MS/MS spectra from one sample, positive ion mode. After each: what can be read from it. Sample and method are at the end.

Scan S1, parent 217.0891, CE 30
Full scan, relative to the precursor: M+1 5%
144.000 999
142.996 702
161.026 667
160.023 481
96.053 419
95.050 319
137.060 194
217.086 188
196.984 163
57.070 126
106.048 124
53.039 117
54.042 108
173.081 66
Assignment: Probably not a sample metabolite as such: magnesium adduct ion, MgC4H16N3O4Na+. Retention time: 139 s.

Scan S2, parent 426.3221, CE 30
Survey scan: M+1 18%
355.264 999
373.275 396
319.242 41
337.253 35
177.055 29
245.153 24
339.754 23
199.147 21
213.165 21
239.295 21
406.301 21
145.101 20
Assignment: Tentatively cholic acid, CC(CCC(=O)O)C1CCC2C3C(O)CC4CC(O)CCC4(C)C3CC(O)C12C (C24H40O5, [M+NH4]+). Retention time: 140 s.
Ranked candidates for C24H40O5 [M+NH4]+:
- cholic acid, CC(CCC(=O)O)C1CCC2C3C(O)CC4CC(O)CCC4(C)C3CC(O)C12C: 64%
- avicholic acid, CC(CCC(=O)O)C1C(O)CC2C3C(O)CC4CC(O)CCC4(C)C3CCC21C: 4%
- not listed: 32%
Fragment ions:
- 373.275 C24H37O3+ loss of 2 H2O + NH3
- 355.264 C24H35O2+ loss of H9NO3

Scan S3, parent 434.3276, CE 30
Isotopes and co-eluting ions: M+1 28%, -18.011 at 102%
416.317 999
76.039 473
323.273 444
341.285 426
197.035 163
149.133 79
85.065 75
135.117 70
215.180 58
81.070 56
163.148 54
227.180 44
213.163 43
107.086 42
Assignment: Likely Glycolithocholic acid, CC(CCC(=O)NCC(=O)O)C1CCC2C3CCC4CC(O)CCC4(C)C3CCC12C (C26H43NO4, [M+H]+). Likely class: Steroids and steroid derivatives. Retention time: 141 s.
Ranked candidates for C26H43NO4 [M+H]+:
- Glycolithocholic acid, CC(CCC(=O)NCC(=O)O)C1CCC2C3CCC4CC(O)CCC4(C)C3CCC12C: 84%
- not listed: 16%
Fragment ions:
- 416.317 C26H42NO3+ loss of H2O
- 341.285 C24H37O+ loss of C2H7NO3
- 227.180 C17H23+
- 215.180 C16H23+
- 163.148 C12H19+
- 149.133 C11H17+
- 135.117 C10H15+
- 107.086 C8H11+
- 85.065 C5H9O+
- 81.070 C6H9+
- 76.039 C2H6NO2+

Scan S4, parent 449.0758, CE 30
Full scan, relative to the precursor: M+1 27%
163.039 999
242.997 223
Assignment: Tentative formulas, best first: C17H21O12S+ (score 0.16, explains 73%). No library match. Retention time: 141 s.

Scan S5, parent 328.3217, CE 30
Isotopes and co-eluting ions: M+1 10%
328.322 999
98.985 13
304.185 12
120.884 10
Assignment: Ion formula probably C20H42NO2+. Retention time: 141 s.

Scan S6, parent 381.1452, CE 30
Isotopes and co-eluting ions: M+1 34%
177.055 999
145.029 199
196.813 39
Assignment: [M+H]+ of C21H20N2O5; probably COc1cc(C=CC(=O)NC(Cc2c[nH]c3ccccc23)C(=O)O)ccc1O or a near isomer. Retention time: 141 s.
Ranked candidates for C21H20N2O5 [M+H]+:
- COc1cc(C=CC(=O)NC(Cc2c[nH]c3ccccc23)C(=O)O)ccc1O: 45%
- COc1cc(C=CC(=O)OC(=O)C(N)Cc2c[nH]c3ccccc23)ccc1O (in silico): 5%
- not listed: 50%
Fragment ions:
- 177.055 C10H9O3+
- 145.029 C9H5O2+

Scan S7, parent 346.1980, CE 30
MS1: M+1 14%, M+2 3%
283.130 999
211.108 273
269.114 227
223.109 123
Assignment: Tentative formulas, best first: C15H28N3O6+ (score 0.83, explains 67%). The first would be C15H27N3O6 as [M+H]+. Assuming C15H28N3O6+: peaks explained: 283.130 C13H19N2O5+, 269.114 C12H17N2O5+, 211.108 C10H15N2O3+. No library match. Retention time: 142 s.

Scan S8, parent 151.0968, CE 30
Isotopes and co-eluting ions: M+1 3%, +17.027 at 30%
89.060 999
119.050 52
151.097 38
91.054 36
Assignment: Ion C6H15O4+, likely [M+H]+ of C6H14O4; structure open. Retention time: 142 s.
Ranked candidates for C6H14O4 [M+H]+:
- Triethylene glycol, OCCOCCOCCO: 41%
- not listed: 59%
Fragment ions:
- 151.097 C6H15O4+ precursor
- 89.060 C4H9O2+ loss of C2H6O2

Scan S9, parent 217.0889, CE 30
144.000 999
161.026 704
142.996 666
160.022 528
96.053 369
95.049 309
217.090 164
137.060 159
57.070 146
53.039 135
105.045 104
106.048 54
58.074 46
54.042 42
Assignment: Probably not a sample metabolite as such: magnesium adduct ion, MgC4H16N3O4Na+. Retention time: 142 s.

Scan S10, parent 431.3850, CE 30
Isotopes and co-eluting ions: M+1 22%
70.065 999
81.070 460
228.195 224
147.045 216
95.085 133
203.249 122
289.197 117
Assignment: Tentative formulas, best first: C24H51N2O4+ (score 0.64, explains 68%). Assuming C24H51N2O4+: fragment formulas: 95.085 C7H11+, 81.070 C6H9+, 70.065 C4H8N+. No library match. Retention time: 144 s.

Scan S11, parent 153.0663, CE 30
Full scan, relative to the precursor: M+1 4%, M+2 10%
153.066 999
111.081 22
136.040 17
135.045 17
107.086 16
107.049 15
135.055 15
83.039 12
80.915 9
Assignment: Ion formula probably C7H9N2O2+. Retention time: 144 s.

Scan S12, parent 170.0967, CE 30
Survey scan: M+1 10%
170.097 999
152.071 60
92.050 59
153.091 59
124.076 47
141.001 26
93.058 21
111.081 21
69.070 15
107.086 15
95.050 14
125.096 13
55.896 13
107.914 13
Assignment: Ion formula C12H12N+; adduct and structure open. Retention time: 144 s.

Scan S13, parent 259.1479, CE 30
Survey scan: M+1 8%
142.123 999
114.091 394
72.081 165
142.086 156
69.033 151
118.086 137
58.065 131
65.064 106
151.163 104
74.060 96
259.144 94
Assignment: Tentative formulas, best first: C12H23N2O2S+ (score 0.77, explains 86%). Assuming C12H23N2O2S+: assigned ions: 142.123 C8H16NO+, 142.086 C7H12NO2+, 118.086 C5H12NO2+, 114.091 C6H12NO+, 74.060 C3H8NO+, 72.081 C4H10N+, 69.033 C4H5O+, 58.065 C3H8N+. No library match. Retention time: 145 s.

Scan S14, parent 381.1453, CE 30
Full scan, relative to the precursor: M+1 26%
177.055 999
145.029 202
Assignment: Tentatively COc1cc(C=CC(=O)NC(Cc2c[nH]c3ccccc23)C(=O)O)ccc1O (C21H20N2O5, [M+H]+). Retention time: 145 s.
Ranked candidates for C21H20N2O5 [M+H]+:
- COc1cc(C=CC(=O)NC(Cc2c[nH]c3ccccc23)C(=O)O)ccc1O: 50%
- COc1cc(C=CC(=O)OC(=O)C(N)Cc2c[nH]c3ccccc23)ccc1O (in silico): 4%
- not listed: 46%
Fragment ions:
- 177.055 C10H9O3+
- 145.029 C9H5O2+

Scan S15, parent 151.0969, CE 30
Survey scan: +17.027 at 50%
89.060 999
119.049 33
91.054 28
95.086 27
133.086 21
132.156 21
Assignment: Tentatively Triethylene glycol, OCCOCCOCCO or a related isomer (C6H14O4, [M+H]+). Likely class: Organooxygen compounds. Retention time: 145 s.
Ranked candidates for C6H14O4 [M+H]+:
- Triethylene glycol, OCCOCCOCCO: 46%
- not listed: 54%
Fragment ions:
- 89.060 C4H9O2+ loss of C2H6O2

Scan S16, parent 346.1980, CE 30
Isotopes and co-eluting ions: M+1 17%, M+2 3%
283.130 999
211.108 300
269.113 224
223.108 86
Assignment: Tentative formulas, best first: C15H28N3O6+ (score 0.84, explains 65%). The first would be C15H27N3O6 as [M+H]+. Assuming C15H28N3O6+: fragment formulas: 283.130 C13H19N2O5+, 269.113 C12H17N2O5+, 211.108 C10H15N2O3+. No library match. Retention time: 145 s.

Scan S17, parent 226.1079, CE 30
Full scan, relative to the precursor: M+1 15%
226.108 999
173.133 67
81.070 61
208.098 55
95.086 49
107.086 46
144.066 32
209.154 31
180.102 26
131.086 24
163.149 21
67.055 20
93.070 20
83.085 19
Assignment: Ion formula C11H16NO4+; adduct and structure open. Retention time: 146 s.
Fragment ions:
- 226.108 C11H16NO4+ precursor
- 208.098 C11H14NO3+ loss of H2O
- 180.102 C10H14NO2+ loss of CH2O2
- 144.066 C6H10NO3+ loss of C5H6O
- 131.086 C10H11+ loss of CH5NO4
- 107.086 C8H11+ loss of C3H5NO4
- 95.086 C7H11+ loss of C4H5NO4
- 93.070 C7H9+ loss of C4H7NO4
- 83.085 C6H11+ loss of C5H5NO4
- 81.070 C6H9+ loss of C5H7NO4
- 67.055 C5H7+ loss of C6H9NO4

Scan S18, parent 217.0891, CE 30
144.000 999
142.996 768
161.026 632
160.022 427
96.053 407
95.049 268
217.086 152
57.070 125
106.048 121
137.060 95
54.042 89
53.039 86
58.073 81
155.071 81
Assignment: Probably not a sample metabolite as such: magnesium adduct ion, MgC4H16N3O4Na+. Retention time: 146 s.

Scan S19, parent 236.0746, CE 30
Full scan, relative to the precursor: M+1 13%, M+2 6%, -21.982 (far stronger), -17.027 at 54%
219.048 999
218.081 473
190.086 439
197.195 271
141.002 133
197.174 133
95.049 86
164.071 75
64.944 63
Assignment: Ion formula probably C12H14NO2S+. A better scan would help confirm this. Retention time: 147 s.

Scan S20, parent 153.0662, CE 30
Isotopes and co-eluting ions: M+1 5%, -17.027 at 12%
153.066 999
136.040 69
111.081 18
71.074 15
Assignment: Ion C7H9N2O2+, likely [M+H]+ of C7H8N2O2; structure open. Retention time: 148 s.
Ranked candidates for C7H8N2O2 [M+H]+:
- N1-Methyl-4-pyridone-3-carboxamide, Cn1ccc(=O)c(C(N)=O)c1: 38%
- not listed: 62%
Fragment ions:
- 153.066 C7H9N2O2+ precursor
- 136.040 C7H6NO2+ loss of NH3

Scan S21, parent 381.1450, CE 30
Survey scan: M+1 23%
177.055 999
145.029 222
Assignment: Tentatively COc1cc(C=CC(=O)NC(Cc2c[nH]c3ccccc23)C(=O)O)ccc1O (C21H20N2O5, [M+H]+). Retention time: 148 s.
Ranked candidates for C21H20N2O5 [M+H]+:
- COc1cc(C=CC(=O)NC(Cc2c[nH]c3ccccc23)C(=O)O)ccc1O: 50%
- COc1cc(C=CC(=O)OC(=O)C(N)Cc2c[nH]c3ccccc23)ccc1O (in silico): 4%
- not listed: 46%
Fragment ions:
- 177.055 C10H9O3+
- 145.029 C9H5O2+

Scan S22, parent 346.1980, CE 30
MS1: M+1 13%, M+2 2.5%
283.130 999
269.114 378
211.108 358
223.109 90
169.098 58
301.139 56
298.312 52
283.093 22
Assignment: Low-mass fragments fit 169.098 C8H13N2O2+. Tentative formulas, best first: C15H28N3O6+ (score 0.42, explains 59%). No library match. Retention time: 149 s.

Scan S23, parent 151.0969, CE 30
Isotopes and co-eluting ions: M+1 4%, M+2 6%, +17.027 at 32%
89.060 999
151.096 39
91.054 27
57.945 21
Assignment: Ion C6H15O4+, likely [M+H]+ of C6H14O4; structure open. Retention time: 149 s.
Ranked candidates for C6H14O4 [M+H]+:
- Triethylene glycol, OCCOCCOCCO: 41%
- not listed: 59%
Fragment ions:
- 151.096 C6H15O4+ precursor
- 89.060 C4H9O2+ loss of C2H6O2

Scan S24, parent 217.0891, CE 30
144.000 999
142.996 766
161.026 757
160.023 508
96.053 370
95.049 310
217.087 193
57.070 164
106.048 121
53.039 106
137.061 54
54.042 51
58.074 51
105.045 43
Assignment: Probably not a sample metabolite as such: magnesium adduct ion, MgC4H16N3O4Na+. Retention time: 149 s.

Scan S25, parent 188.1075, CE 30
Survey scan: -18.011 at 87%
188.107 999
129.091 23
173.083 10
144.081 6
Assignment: Ion C12H14NO+, likely [M+H]+ of C12H13NO; structure open. Retention time: 150 s.

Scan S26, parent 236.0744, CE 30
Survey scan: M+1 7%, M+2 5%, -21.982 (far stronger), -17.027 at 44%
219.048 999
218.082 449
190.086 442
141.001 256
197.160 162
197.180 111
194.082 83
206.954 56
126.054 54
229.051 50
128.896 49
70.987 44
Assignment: Ion formula probably C12H14NO2S+. A better scan would help confirm this. Retention time: 151 s.
Fragment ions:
- 219.048 C12H11O2S+ loss of NH3
- 190.086 C11H12NO2+ loss of CH2S
- 141.001 C6H5O2S+ loss of C6H9N

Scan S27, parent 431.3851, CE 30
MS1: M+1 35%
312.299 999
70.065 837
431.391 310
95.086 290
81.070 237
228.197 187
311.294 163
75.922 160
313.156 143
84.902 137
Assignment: Low-mass fragments fit 95.086 C7H11+, 81.070 C6H9+, 70.065 C4H8N+. Formula: undetermined. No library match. Retention time: 151 s.

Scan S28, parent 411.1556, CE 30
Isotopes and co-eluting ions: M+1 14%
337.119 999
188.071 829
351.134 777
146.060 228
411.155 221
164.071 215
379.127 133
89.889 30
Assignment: Ion formula probably C22H23N2O6+. Retention time: 151 s.
Fragment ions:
- 411.155 C22H23N2O6+ precursor
- 351.134 C20H19N2O4+ loss of C2H4O2
- 337.119 C19H17N2O4+ loss of C3H6O2
- 188.071 C11H10NO2+
- 164.071 C9H10NO2+
- 146.060 C9H8NO+

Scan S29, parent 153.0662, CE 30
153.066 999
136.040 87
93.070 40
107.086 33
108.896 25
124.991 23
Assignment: Ion C7H9N2O2+, likely [M+H]+ of C7H8N2O2; structure open. Retention time: 152 s.

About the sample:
Source: Homo sapiens
MS platform: Thermo Q Exactive Plus Orbitrap
Method: HILIC, positive mode
Material: jejunum lumen supernatant
Time: time point 11
This injection: factor: Time point 11
Data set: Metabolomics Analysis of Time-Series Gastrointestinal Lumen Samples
